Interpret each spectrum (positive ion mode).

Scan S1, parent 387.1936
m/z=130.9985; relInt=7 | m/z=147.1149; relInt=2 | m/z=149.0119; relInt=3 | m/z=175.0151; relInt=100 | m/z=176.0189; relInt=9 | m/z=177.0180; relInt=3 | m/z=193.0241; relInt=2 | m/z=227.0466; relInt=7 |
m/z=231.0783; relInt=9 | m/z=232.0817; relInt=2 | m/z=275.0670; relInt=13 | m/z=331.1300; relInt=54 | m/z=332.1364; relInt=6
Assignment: Best ion formula, uncertain: C19H32O6P+. Elutes at 5.7 min.
Candidates for C19H31O6P [M+H]+, with the chance of each: 18% CC(C)(C)c1ccc(OP2(=O)OCC(CO)(CO)CO2)c(C(C)(C)C)c1 (in silico); 82% none of these
Fragment ions: 175.0151 C6H8O4P+; 227.0466 C10H12O4P+; 275.0670 C11H16O6P+; 331.1300 C15H24O6P+

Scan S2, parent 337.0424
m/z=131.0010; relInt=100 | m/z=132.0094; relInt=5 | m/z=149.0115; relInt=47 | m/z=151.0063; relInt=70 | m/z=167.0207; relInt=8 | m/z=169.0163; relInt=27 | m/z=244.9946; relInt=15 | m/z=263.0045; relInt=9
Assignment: Likely metal adduct ion. Elutes at 7.0 min.

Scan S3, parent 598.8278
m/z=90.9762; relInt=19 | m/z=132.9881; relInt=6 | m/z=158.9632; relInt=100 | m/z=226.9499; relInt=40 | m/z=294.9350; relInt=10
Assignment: Likely inorganic or metal-containing ion. Elutes at 11.7 min.

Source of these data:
Organism: Mus musculus
Acquired on: maXis
Study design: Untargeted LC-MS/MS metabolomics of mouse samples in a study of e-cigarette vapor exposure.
Preparation in this study: Standard methanol extraction; Bruker maXis Impact, C18 reversed-phase UHPLC, positive-mode LC-MS/MS, 12 min gradient, 5 uL injection.
Sample metadata: extract: methanol; method: C18 reversed-phase UHPLC, positive mode, maXis Impact
Title: SEED - - E-cig
Tags: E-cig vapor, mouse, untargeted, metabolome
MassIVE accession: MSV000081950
